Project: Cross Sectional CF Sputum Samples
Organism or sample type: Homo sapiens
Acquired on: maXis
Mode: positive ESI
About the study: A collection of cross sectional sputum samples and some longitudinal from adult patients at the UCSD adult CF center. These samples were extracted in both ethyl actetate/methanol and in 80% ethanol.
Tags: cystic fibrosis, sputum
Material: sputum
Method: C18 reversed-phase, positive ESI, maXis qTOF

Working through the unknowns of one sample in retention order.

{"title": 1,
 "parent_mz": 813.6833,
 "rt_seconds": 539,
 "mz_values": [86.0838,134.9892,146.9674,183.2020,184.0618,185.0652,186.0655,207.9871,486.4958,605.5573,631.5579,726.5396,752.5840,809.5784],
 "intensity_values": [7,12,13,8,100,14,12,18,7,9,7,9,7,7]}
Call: Composition C47H94N2O6P+; not identified further. This scan alone may not settle the call.

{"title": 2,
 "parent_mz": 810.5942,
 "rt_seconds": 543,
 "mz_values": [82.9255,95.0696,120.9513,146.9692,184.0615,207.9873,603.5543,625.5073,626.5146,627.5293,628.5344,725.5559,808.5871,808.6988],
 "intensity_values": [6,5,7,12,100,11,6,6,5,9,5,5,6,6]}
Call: Best ion formula, uncertain: C46H85NO8P+. This scan alone may not settle the call.

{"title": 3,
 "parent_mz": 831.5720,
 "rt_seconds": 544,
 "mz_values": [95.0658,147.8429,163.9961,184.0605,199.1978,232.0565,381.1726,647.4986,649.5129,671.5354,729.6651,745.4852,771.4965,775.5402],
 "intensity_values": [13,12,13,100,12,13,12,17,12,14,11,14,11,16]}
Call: Best ion formula, uncertain: C48H81NO8P+. What was isolated is the M+1 isotope of that ion.

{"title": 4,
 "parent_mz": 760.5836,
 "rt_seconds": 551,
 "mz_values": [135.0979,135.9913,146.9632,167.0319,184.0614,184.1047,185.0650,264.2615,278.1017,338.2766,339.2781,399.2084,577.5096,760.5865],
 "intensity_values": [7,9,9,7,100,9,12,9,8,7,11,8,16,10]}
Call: A weak lead: PC 34:1, C42H83NO8P, [M]+.

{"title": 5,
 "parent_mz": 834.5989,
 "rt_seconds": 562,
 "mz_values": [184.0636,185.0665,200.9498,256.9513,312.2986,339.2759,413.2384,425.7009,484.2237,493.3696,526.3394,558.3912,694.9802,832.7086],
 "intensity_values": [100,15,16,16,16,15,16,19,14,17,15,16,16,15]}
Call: Best ion formula, uncertain: C48H85NO8P+. This scan alone may not settle the call.

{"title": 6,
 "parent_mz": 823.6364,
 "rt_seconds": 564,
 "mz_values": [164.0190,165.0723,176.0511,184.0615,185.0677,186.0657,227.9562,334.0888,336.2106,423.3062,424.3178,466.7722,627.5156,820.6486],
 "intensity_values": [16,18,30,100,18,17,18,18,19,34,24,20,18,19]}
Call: Best ion formula, uncertain: C48H89NO7P+. What was isolated is the M+1 isotope of that ion.

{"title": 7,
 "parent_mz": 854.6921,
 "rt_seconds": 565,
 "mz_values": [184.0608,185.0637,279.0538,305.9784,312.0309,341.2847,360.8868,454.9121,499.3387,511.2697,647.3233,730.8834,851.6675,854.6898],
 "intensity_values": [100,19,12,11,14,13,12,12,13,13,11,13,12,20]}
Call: Best ion formula, uncertain: C50H97NO7P+. This scan alone may not settle the call.

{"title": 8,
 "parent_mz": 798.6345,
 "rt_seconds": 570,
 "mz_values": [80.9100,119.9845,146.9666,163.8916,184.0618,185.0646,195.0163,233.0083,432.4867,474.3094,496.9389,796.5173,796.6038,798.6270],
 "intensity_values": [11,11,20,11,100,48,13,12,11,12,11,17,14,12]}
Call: Best ion formula, uncertain: C46H89NO7P+. This scan alone may not settle the call.

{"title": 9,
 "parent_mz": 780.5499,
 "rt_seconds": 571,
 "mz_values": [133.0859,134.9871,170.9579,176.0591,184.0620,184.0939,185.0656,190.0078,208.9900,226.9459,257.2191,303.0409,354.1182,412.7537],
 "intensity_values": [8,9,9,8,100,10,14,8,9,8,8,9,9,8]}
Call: Best ion formula, uncertain: C44H79NO8P+. This scan alone may not settle the call.

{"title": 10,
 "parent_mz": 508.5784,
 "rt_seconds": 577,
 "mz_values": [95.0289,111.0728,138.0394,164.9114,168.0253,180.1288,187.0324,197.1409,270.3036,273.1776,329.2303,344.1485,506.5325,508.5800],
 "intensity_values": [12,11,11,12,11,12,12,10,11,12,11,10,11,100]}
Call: Best ion formula, uncertain: C35H74N+. This scan alone may not settle the call. Much of the strong signal is not assigned to this ion.

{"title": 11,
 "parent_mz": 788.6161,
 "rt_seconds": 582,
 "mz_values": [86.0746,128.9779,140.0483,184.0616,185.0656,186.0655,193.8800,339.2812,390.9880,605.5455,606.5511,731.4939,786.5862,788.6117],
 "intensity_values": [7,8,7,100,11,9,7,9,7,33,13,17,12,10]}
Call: Best ion formula, uncertain: C44H87NO8P+.

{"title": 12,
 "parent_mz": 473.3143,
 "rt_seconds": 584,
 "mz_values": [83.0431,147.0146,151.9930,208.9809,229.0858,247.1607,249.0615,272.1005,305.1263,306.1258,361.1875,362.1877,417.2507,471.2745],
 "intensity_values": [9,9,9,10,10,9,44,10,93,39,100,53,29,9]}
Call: Best ion formula, uncertain: C29H46O3P+. This scan alone may not settle the call. Much of the strong signal is not assigned to this ion.

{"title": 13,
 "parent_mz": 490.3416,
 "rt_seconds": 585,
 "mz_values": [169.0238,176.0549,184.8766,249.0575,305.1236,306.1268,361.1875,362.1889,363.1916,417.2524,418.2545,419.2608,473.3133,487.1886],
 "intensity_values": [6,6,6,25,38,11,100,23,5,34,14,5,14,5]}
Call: Best ion formula, uncertain: C31H44N3O2+. This scan alone may not settle the call.

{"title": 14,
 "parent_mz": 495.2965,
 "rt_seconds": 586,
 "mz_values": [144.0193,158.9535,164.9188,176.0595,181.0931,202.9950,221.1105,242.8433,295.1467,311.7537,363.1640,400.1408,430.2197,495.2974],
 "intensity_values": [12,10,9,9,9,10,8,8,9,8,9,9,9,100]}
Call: Best ion formula, uncertain: C29H45NaO3P+. Another ion of the same compound would help confirm this.

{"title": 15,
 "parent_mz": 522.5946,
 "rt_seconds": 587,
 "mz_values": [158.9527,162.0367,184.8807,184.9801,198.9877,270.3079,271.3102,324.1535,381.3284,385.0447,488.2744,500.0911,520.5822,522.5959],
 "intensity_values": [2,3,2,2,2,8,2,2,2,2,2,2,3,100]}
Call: Best ion formula, uncertain: C36H76N+. This scan alone may not settle the call.

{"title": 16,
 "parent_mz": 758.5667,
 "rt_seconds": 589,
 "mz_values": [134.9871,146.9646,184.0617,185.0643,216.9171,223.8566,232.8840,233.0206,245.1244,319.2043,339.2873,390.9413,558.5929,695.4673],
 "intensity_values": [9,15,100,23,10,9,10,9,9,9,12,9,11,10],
 "label": ["","","","","","","","C8H10O6P+","","","C21H39O3+","","",""]}
Call: A weak lead: PC 34:2, C42H80NO8P, [M+H]+. This scan alone may not settle the call.

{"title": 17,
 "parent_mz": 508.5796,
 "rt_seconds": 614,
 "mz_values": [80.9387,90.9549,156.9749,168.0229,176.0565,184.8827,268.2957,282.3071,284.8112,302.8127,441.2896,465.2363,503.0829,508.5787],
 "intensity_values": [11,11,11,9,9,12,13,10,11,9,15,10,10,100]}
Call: Best ion formula, uncertain: C35H74N+. This scan alone may not settle the call.

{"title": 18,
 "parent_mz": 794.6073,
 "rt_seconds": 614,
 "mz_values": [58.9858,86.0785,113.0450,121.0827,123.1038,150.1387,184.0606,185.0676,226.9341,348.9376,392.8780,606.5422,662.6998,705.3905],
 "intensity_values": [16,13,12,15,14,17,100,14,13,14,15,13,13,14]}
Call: Composition C46H85NO7P+; not identified further. This scan alone may not settle the call. Much of the strong signal is not assigned to this ion.

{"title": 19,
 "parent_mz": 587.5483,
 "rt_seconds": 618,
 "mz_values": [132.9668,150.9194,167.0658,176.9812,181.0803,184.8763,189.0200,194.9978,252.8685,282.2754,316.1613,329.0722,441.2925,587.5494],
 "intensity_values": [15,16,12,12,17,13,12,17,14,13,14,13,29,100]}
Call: Best ion formula, uncertain: C36H72N2NaO2+. Another ion of the same compound would help confirm this. Much of the strong signal is not assigned to this ion.

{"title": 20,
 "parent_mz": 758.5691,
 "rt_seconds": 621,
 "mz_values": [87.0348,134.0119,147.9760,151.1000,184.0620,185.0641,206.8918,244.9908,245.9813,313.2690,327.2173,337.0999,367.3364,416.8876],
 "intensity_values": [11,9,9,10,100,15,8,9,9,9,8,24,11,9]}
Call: Best ion formula, uncertain: C42H81NO8P+.

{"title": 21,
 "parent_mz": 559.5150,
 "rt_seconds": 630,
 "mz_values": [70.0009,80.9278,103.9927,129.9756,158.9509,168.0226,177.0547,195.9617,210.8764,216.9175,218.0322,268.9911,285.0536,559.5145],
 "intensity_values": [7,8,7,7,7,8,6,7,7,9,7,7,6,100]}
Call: Best ion formula, uncertain: C34H68N2NaO2+. Another ion of the same compound would help confirm this.

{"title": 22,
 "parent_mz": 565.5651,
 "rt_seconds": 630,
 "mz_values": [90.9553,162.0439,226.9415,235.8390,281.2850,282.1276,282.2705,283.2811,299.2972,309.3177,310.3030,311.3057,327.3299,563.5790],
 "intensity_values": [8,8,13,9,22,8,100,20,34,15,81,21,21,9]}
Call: Best ion formula, uncertain: C36H73N2O2+. This scan alone may not settle the call. Much of the strong signal is not assigned to this ion.

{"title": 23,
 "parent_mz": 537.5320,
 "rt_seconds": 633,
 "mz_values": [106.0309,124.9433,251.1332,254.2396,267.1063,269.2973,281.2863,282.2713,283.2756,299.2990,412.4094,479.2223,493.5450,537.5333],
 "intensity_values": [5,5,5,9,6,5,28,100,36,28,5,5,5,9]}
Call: Best ion formula, uncertain: C34H69N2O2+. This scan alone may not settle the call. Much of the strong signal is not assigned to this ion.

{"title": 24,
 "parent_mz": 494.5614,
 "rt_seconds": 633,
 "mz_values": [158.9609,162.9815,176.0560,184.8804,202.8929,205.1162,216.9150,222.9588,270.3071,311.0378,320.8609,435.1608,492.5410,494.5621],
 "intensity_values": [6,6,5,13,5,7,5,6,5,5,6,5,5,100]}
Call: Best ion formula, uncertain: C34H72N+. This scan alone may not settle the call.

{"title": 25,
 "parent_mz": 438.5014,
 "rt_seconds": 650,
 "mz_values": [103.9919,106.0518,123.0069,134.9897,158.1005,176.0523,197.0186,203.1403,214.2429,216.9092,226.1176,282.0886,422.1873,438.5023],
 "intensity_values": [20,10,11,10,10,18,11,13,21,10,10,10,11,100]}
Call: Best ion formula, uncertain: C30H64N+. This scan alone may not settle the call. Much of the strong signal is not assigned to this ion.

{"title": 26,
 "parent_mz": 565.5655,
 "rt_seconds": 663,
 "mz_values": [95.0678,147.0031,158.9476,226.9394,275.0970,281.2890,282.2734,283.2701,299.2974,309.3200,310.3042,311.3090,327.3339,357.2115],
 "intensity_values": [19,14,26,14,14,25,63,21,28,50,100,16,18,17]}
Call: Best ion formula, uncertain: C36H73N2O2+. Much of the strong signal is not assigned to this ion.

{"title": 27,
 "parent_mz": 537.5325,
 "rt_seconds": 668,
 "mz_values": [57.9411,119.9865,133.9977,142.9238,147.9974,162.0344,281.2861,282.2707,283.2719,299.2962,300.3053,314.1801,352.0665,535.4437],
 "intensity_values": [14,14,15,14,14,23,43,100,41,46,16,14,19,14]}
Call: Best ion formula, uncertain: C34H69N2O2+. This scan alone may not settle the call. Much of the strong signal is not assigned to this ion.

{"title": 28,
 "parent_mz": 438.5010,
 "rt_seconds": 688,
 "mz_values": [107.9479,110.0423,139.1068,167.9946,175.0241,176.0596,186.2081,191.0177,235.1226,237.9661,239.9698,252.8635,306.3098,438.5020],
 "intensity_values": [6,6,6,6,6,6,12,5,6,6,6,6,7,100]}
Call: Best ion formula, uncertain: C30H64N+. This scan alone may not settle the call.

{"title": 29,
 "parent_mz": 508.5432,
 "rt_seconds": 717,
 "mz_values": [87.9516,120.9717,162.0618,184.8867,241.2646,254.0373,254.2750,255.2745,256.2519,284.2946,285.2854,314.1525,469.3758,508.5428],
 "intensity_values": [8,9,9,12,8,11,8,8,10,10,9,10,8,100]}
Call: Best ion formula, uncertain: C34H70NO+. This scan alone may not settle the call.
